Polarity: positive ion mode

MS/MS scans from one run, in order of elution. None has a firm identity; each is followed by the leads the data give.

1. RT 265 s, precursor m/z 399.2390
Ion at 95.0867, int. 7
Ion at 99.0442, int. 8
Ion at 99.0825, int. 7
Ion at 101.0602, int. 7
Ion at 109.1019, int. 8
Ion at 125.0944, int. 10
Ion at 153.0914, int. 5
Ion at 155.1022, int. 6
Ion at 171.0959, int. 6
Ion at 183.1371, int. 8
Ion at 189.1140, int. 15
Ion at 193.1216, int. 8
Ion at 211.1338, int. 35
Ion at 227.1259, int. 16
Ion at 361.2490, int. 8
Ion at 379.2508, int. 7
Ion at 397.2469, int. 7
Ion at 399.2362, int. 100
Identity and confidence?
Tentative composition C21H35O7+. This scan alone may not settle the call.

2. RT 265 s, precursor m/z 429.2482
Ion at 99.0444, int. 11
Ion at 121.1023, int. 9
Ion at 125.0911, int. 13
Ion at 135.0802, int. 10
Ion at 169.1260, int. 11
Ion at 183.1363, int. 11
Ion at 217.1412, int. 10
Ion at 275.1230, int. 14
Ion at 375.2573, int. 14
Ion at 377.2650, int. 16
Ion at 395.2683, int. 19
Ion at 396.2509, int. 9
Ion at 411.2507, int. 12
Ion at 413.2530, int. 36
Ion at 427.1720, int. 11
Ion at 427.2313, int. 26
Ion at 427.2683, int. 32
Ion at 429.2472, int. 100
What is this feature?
Tentative composition C22H37O8+.

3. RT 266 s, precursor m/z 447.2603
Ion at 83.0850, int. 5 "C6H11+"
Ion at 121.0995, int. 6
Ion at 125.0958, int. 12 "C8H13O+"
Ion at 139.1110, int. 8 "C9H15O+"
Ion at 189.1137, int. 5 "C10H13N4+"
Ion at 203.1292, int. 5 "C11H15N4+"
Ion at 227.1287, int. 38 "C13H15N4+"
Ion at 241.1453, int. 46 "C14H17N4+"
Ion at 242.1480, int. 6
Ion at 245.1384, int. 27
Ion at 259.1543, int. 33
Ion at 411.2356, int. 23
Ion at 427.2310, int. 6
Ion at 429.2464, int. 100
Ion at 430.2521, int. 16
Ion at 431.2401, int. 7
Ion at 445.2210, int. 10
Ion at 445.2588, int. 10
What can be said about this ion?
Tentative composition C23H35N4O5+. This scan alone may not settle the call. (p = 0.73).
Structure candidates for C23H34N4O5 [M+H]+, most likely first: 24% CC(C)(C)c1ccnc(NC2COC3C(NC(=O)CC4(CC(=O)O)CCCC4)COC23)n1 | 76% none of these

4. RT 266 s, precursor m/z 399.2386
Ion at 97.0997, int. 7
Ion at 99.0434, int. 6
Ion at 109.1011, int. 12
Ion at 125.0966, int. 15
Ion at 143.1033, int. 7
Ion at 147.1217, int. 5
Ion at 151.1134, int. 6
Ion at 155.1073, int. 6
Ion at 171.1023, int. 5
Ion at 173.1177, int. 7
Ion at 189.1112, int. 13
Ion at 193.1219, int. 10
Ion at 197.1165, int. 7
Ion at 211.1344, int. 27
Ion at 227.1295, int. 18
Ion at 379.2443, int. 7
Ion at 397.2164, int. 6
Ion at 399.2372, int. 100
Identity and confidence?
Tentative composition C21H35O7+. This scan alone may not settle the call.

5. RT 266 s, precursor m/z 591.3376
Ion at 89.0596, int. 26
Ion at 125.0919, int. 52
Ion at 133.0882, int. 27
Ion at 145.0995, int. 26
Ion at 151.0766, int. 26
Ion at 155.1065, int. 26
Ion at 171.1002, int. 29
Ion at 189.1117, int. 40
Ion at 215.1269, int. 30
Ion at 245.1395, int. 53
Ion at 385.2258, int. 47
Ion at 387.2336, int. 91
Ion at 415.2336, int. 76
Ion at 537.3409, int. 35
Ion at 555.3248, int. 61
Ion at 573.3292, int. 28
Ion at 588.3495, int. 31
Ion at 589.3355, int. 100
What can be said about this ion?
By mass alone: 155.1065 C9H15O2+, 89.0596 C4H9O2+. No formula scored well. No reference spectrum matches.

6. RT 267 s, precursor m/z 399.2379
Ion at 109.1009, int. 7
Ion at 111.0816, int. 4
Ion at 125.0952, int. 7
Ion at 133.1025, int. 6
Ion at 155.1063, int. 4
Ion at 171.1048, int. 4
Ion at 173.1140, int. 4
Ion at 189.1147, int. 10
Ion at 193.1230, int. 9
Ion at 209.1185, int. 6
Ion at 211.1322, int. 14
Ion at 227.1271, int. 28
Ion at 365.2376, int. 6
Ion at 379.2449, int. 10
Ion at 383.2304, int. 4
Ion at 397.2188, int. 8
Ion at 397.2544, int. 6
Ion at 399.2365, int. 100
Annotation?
Tentative composition C21H35O7+.

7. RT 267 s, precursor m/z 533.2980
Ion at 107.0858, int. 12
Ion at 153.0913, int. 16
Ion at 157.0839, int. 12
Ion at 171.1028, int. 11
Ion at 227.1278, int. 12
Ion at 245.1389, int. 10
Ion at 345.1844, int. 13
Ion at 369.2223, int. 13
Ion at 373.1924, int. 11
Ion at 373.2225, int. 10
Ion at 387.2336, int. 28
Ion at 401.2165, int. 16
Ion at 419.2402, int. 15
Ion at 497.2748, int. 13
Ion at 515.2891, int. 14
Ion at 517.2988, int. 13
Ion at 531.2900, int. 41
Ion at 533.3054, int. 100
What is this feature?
Neutral losses: 2 H2O to 497.2748. By mass alone: 153.0913 C9H13O2+, 107.0858 C8H11+. No formula scored well. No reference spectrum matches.

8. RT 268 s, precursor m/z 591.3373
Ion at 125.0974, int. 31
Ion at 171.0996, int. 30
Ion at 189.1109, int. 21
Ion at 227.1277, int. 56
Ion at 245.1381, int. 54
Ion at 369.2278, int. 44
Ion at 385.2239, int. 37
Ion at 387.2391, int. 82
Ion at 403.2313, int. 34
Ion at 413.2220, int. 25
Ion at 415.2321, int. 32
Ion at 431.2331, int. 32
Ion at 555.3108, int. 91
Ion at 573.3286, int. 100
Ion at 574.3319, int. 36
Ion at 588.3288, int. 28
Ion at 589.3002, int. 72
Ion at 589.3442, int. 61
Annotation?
No formula scored well. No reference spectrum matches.

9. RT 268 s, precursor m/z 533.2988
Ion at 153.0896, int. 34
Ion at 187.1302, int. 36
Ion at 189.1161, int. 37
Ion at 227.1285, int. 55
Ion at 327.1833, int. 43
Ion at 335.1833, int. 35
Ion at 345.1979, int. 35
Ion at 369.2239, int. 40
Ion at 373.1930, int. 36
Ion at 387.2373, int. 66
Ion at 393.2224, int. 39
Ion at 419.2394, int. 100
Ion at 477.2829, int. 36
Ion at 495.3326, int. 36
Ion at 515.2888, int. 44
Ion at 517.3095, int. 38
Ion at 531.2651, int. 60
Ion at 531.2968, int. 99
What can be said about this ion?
Neutral losses: H2O to 515.2888. No formula scored well. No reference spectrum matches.

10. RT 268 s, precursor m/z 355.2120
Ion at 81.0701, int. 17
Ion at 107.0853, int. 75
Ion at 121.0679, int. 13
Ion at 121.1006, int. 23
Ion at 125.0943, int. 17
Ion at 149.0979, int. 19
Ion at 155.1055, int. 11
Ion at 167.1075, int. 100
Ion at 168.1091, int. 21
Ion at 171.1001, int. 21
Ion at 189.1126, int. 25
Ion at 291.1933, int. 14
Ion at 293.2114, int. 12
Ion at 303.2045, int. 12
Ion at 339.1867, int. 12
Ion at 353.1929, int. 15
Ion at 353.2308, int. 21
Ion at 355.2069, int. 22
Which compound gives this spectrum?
Tentative composition C19H31O6+. This scan alone may not settle the call.

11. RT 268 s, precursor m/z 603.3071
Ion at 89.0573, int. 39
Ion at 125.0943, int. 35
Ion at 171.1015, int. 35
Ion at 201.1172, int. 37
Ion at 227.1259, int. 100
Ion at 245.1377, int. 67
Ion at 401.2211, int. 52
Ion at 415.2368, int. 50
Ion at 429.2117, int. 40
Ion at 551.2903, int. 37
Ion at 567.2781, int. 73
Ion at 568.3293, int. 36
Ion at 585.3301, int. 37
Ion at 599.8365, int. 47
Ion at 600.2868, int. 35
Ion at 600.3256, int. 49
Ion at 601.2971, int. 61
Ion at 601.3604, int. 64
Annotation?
By mass alone: 171.1015 C9H15O3+. No formula scored well. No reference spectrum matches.

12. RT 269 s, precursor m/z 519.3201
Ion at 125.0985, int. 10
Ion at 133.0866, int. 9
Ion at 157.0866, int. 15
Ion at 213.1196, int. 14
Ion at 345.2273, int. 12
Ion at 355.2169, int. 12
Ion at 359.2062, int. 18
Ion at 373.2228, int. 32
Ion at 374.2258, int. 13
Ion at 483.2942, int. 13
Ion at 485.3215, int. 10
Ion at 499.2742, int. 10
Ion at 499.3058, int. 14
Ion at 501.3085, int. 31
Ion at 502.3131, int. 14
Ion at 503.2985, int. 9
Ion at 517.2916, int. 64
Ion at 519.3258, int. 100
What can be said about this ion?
Neutral losses: H2O to 501.3085. No formula scored well. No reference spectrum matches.

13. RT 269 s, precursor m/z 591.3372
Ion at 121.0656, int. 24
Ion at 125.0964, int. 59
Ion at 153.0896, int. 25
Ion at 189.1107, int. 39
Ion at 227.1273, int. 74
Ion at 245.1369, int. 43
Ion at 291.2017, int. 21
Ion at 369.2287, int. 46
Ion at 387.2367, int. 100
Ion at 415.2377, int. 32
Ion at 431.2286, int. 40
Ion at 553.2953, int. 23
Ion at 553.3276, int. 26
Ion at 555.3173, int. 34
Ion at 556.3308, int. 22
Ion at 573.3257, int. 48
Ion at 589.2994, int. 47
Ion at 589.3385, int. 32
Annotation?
Neutral losses: H2O to 573.3257. By mass alone: 125.0964 C8H13O+. No formula scored well. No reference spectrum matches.

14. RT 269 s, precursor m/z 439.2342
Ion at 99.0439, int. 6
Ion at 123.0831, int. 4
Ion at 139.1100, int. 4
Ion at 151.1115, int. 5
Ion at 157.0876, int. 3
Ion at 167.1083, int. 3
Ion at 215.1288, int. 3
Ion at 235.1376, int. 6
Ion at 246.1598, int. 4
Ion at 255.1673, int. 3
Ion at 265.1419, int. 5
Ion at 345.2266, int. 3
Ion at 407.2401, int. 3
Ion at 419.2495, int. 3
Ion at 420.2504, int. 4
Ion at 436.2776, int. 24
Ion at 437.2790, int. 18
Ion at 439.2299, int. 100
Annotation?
By mass alone: 151.1115 C10H15O+, 99.0439 C5H7O2+. No formula scored well. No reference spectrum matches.

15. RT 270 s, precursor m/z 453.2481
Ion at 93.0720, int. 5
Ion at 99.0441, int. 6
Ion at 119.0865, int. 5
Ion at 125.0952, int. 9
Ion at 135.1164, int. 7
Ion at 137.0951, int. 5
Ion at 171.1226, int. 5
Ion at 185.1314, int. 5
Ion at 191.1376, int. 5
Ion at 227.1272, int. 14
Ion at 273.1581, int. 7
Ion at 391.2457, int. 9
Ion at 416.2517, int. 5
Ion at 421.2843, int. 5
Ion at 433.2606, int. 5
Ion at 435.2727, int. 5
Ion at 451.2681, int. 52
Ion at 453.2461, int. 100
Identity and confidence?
Tentative composition C24H37O8+. Another ion of the same compound would help confirm this.

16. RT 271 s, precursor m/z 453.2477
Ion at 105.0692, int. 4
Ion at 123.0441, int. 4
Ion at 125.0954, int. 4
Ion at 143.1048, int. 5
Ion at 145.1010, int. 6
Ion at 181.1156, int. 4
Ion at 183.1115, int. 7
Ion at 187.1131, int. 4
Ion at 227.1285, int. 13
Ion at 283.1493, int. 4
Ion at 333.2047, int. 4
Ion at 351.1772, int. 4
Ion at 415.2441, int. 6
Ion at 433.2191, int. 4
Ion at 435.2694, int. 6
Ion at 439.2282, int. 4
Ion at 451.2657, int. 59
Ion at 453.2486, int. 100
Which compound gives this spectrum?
By mass alone: 145.1010 C11H13+, 123.0441 C7H7O2+, 105.0692 C8H9+. No formula scored well. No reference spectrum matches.

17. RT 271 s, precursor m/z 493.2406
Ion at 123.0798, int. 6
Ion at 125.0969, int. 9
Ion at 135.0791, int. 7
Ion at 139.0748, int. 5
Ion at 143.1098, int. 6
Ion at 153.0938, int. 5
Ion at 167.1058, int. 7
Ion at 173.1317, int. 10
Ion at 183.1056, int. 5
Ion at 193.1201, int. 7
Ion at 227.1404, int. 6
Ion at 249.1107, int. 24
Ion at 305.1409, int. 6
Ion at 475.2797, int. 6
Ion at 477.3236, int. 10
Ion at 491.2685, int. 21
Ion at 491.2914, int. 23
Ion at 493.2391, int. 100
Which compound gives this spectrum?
Tentative composition C24H38NaO9+. Another ion of the same compound would help confirm this.

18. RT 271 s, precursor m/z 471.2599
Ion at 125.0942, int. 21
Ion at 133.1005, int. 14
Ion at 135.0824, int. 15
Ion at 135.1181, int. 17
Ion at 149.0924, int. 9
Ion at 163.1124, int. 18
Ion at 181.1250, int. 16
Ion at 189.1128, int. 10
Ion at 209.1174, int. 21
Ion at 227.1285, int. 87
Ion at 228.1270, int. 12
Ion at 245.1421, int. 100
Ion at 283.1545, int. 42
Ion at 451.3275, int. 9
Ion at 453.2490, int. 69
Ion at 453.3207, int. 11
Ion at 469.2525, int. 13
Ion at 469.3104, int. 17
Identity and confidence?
Tentative composition C24H39O9+. This scan alone may not settle the call.

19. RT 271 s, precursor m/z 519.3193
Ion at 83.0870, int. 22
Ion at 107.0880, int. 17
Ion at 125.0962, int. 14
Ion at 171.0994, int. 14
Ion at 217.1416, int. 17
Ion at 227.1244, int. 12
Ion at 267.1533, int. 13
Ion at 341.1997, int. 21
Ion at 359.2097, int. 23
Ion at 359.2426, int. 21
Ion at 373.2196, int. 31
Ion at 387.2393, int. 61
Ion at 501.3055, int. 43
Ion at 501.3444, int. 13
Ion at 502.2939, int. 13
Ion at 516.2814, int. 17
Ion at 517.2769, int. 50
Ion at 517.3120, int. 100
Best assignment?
By mass alone: 125.0962 C8H13O+. No formula scored well. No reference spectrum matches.

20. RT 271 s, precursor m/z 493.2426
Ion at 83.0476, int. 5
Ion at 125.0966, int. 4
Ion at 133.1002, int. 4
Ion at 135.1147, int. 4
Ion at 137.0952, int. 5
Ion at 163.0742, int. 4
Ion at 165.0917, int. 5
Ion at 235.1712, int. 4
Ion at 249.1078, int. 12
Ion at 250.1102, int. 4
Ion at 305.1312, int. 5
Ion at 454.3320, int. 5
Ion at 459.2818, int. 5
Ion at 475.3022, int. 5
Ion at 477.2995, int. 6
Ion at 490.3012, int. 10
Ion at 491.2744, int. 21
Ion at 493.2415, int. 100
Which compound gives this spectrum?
By mass alone: 133.1002 C10H13+, 125.0966 C8H13O+. No formula scored well. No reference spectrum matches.

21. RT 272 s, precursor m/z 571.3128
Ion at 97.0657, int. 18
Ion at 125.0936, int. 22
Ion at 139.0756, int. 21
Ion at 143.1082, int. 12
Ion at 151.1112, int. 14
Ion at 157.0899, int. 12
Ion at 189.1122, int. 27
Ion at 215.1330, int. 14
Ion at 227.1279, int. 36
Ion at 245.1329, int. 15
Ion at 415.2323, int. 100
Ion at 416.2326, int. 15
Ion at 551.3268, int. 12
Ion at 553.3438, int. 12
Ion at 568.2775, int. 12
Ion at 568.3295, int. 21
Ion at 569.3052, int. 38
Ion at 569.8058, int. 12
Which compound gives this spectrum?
By mass alone: 139.0756 C8H11O2+. No formula scored well. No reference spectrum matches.

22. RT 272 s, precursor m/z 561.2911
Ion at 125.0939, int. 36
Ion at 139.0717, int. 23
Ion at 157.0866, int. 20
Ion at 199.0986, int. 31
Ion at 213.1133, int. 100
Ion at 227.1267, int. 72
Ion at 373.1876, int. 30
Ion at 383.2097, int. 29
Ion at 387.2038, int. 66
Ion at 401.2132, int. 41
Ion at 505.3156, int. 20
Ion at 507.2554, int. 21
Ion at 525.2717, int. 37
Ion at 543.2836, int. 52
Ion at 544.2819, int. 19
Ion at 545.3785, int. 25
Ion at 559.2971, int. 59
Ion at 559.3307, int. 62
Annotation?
Candidate ion formulas, none certain: C28H41N4O8+ 0.13. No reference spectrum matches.

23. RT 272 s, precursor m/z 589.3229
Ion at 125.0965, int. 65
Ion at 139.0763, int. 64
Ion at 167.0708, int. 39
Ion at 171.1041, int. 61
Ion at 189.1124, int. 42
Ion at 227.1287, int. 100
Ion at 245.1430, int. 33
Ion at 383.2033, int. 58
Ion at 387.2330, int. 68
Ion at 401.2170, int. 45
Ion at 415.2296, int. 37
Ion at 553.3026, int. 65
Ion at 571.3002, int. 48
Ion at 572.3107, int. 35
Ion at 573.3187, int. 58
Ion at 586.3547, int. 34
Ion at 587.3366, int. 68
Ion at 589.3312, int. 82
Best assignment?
Neutral losses: 2 H2O to 553.3026. By mass alone: 125.0965 C8H13O+. No formula scored well. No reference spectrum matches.

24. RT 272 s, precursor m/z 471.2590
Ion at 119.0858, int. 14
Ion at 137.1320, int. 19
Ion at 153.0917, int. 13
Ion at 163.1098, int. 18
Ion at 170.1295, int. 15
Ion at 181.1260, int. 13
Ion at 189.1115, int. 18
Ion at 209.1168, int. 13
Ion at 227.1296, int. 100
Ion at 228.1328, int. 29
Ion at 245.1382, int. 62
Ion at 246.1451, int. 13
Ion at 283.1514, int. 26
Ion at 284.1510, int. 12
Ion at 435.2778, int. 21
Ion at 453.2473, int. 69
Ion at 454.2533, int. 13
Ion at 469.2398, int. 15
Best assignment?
Tentative composition C24H39O9+. This scan alone may not settle the call.

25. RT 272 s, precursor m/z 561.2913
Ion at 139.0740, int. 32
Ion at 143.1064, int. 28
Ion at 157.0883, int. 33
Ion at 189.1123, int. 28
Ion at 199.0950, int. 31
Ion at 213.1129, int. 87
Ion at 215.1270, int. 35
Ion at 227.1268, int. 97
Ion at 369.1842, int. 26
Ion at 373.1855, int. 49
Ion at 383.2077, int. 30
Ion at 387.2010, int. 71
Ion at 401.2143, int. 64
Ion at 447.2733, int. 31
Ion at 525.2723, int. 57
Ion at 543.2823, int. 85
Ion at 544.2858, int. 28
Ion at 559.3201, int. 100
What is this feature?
By mass alone: 143.1064 C8H15O2+. No formula scored well. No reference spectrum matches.
